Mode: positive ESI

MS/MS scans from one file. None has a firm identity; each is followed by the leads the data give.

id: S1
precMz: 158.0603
59.0601 : 1.4;
77.0385 : 3.6 = C6H5+ (loss of C4H3NO);
102.1272 : 3.5;
107.0860 : 3.4;
113.0360 : 2.4;
130.0650 : 27.3 = C9H8N+ (loss of CO);
131.0733 : 13.6;
140.9822 : 2.9;
143.0854 : 2.6;
158.0599 : 100.0 = C10H8NO+ (precursor)
Interpretation: Ion C10H8NO+, likely [M+H]+ of C10H7NO; structure open. Confidence 0.83.

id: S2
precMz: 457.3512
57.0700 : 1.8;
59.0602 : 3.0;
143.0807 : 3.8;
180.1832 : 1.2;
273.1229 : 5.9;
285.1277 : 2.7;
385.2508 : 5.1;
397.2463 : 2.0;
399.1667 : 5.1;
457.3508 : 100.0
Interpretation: Fragments with one fitting formula: 59.0602 C2H7N2+, 57.0700 C4H9+.

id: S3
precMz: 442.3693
57.0699 : 16.5 = C4H9+;
109.1031 : 4.1;
144.0811 : 48.1 = C10H10N+;
163.1478 : 6.6 = C12H19+;
167.0859 : 2.9 = C13H11+;
190.0862 : 54.4 = C11H12NO2+;
203.1702 : 6.5;
218.1176 : 5.4 = C13H16NO2+;
219.1735 : 8.1 = C15H23O+;
230.1091 : 6.8;
241.1462 : 5.8 = C16H19NO+•;
311.0828 : 9.6;
386.1550 : 13.0;
387.1153 : 18.7;
397.2520 : 4.0;
406.1777 : 4.1;
442.3673 : 100.0 = C29H48NO2+ (precursor)
Interpretation: Ion formula probably C29H48NO2+. Confidence 0.59.
Chance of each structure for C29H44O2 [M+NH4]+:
- Antioxidant 702, CC(C)(C)c1cc(Cc2cc(C(C)(C)C)c(O)c(C(C)(C)C)c2)cc(C(C)(C)C)c1O (0.13)
- not listed (0.87)

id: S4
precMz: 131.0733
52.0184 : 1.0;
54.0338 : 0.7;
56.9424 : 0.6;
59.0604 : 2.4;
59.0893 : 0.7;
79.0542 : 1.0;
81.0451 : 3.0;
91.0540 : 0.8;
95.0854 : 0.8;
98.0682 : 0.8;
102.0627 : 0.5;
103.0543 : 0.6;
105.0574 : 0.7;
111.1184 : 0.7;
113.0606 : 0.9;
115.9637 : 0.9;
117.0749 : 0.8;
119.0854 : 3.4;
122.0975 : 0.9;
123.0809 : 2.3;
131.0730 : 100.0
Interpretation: Fragments with one fitting formula: 103.0543 C8H7+, 91.0540 C7H7+, 52.0184 C3H2N+.

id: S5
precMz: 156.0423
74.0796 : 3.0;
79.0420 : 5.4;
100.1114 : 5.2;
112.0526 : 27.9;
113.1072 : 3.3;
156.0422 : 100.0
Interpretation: Ion formula probably C3H11NO4P+. Confidence 0.54.
Chance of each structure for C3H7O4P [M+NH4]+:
- Fosfomycin, CC1OC1P(=O)(O)O (0.11)
- not listed (0.89)

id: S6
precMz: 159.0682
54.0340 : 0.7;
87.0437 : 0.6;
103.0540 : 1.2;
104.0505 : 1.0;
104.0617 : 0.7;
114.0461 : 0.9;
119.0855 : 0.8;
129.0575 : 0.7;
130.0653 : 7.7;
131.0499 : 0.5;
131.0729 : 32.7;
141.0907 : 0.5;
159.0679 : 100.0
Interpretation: Losses from the precursor: CO to 131.0729. Fragments with one fitting formula: 130.0653 C9H8N+.

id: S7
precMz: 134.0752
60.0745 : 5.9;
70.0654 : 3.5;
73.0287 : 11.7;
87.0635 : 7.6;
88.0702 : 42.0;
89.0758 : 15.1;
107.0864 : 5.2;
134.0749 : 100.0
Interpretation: Losses from the precursor: CH2O2 to 88.0702, C2H2O3 to 60.0745. Fragments with one fitting formula: 70.0654 C4H8N+.

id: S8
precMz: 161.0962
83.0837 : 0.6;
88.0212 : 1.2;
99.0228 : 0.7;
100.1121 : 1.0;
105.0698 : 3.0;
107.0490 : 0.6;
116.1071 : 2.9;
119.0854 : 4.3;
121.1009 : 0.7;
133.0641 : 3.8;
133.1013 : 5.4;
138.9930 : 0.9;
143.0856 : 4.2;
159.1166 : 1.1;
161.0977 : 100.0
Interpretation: Losses from the precursor: H2O to 143.0856, CO to 133.1013, C2H4 to 133.0641, C2H2O to 119.0854. Fragments with one fitting formula: 143.0856 C11H11+, 133.1013 C10H13+, 121.1009 C9H13+, 119.0854 C9H11+, 107.0490 C7H7O+, 105.0698 C8H9+, 100.1121 C6H14N+.

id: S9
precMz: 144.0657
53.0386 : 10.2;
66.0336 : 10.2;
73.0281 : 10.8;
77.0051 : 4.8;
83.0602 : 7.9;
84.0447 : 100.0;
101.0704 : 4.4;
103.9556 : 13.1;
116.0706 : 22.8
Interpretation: Losses from the precursor: CO to 116.0706, C2H4O2 to 84.0447. Tentative formulas, best first: C6H10NO3+, score 0.83. If C6H10NO3+: assigned ions: 116.0706 C5H10NO2+, 84.0447 C4H6NO+, 73.0281 C3H5O2+, 66.0336 C4H4N+, 53.0386 C4H5+.

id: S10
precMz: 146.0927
58.0652 : 0.8 = C3H8N+ (loss of C2H4N2O2);
60.0555 : 7.2;
62.9288 : 4.1;
64.9273 : 2.7;
72.0444 : 1.2 = C3H6NO+ (loss of C2H6N2O);
83.0498 : 1.9;
86.0598 : 9.1 = C4H8NO+ (loss of CH4N2O);
86.0958 : 1.6;
87.0439 : 16.1 = C4H7O2+ (loss of CH5N3);
101.0229 : 1.2;
101.0600 : 1.3;
101.1149 : 3.4;
104.0709 : 5.3 = C4H10NO2+ (loss of CH2N2);
104.9589 : 1.5;
105.9537 : 8.4;
111.0556 : 1.2 = C5H7N2O+ (loss of H2O + NH3);
112.0555 : 1.2;
121.9662 : 2.7;
123.9643 : 4.3;
128.0824 : 4.6 = C5H10N3O+ (loss of H2O);
128.9499 : 3.2;
129.0657 : 4.0 = C5H9N2O2+ (loss of NH3);
131.9622 : 0.8;
132.9653 : 4.6;
133.9600 : 5.4;
146.0923 : 100.0 = C5H12N3O2+ (precursor)
Interpretation: [M+H]+ of C5H11N3O2; best candidate, uncertain: 4-guanidinobutanoic acid, NC(N)=NCCCC(=O)O. Class: Carboxylic acids and derivatives. Confidence 0.58.
Chance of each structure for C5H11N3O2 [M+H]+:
- 4-guanidinobutanoic acid, NC(N)=NCCCC(=O)O (0.58)
- 4-(hydrazinylmethylideneamino)butanoic acid, NN=CNCCCC(=O)O (0.27)
- not listed (0.15)

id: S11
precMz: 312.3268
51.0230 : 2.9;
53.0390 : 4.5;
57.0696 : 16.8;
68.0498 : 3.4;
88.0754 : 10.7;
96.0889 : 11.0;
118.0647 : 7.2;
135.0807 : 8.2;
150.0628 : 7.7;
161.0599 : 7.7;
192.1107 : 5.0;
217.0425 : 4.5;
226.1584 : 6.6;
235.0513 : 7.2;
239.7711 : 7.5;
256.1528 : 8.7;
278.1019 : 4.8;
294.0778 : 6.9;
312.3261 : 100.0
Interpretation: Ion formula probably C20H42NO+.

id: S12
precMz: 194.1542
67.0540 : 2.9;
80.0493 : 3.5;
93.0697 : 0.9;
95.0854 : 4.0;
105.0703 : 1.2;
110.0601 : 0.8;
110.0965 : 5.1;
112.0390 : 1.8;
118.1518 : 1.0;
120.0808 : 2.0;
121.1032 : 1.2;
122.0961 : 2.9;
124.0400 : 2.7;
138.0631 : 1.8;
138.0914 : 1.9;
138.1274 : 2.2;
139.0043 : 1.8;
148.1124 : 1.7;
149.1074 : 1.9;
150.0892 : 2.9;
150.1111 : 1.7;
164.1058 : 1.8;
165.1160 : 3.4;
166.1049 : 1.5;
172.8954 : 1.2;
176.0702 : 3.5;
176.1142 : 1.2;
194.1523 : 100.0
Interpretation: Losses from the precursor: C2H6O to 148.1124, C4H8 to 138.0914. Fragments with one fitting formula: 149.1074 C9H13N2+, 148.1124 C10H14N+, 138.1274 C9H16N+, 138.0914 C8H12NO+, 122.0961 C8H12N+, 120.0808 C8H10N+, 110.0965 C7H12N+, 110.0601 C6H8NO+, 105.0703 C8H9+, 95.0854 C7H11+, 93.0697 C7H9+, 80.0493 C5H6N+, 67.0540 C5H7+.

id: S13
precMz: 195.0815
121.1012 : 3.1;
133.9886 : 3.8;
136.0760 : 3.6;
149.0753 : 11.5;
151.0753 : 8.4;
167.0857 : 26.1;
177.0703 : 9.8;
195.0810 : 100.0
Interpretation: Losses from the precursor: H2O to 177.0703, CO to 167.0857, CH2O2 to 149.0753. Fragments with one fitting formula: 121.1012 C9H13+.

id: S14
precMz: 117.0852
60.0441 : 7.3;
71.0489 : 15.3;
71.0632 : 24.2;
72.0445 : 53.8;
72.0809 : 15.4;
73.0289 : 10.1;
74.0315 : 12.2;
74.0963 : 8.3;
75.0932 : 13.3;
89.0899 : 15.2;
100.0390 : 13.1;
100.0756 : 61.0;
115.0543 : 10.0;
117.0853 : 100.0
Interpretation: Losses from the precursor: CO to 89.0899.

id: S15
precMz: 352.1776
67.0541 : 2.7;
70.0658 : 2.8;
76.0215 : 2.8;
128.1147 : 4.2;
140.0498 : 7.9 = C10H6N+;
156.0838 : 3.8;
166.0811 : 3.8;
179.0711 : 3.5;
180.0807 : 17.1 = C13H10N+;
190.0648 : 4.3 = C14H8N+;
191.0819 : 5.9 = C10H11N2O2+;
192.0705 : 4.7;
195.1397 : 4.3;
206.0831 : 3.1;
207.0915 : 100.0 = C14H11N2+;
235.0981 : 35.9 = C14H11N4+ (*Cc1ccc(-c2ccccc2-c2nn[nH]n2)cc1);
245.1366 : 5.2;
247.1118 : 8.4;
248.2027 : 2.5;
258.1483 : 4.0 = C16H20NO2+ (loss of C3H2N4);
284.2962 : 6.4;
293.0268 : 6.6
Interpretation: Likely CC(C)C(NCc1ccc(-c2ccccc2-c2nn[nH]n2)cc1)C(=O)O (C19H21N5O2, [M+H]+). Confidence 0.71.
Chance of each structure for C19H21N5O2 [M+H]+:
- CC(C)C(NCc1ccc(-c2ccccc2-c2nn[nH]n2)cc1)C(=O)O (0.71)
- not listed (0.29)

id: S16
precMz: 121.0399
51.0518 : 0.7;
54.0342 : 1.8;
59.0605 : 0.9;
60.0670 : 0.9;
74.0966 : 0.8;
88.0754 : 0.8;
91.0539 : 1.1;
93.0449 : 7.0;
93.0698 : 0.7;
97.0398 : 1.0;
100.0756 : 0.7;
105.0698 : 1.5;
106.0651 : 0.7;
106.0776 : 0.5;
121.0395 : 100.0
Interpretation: Ion C6H5N2O+, likely [M+H]+ of C6H4N2O; structure open.
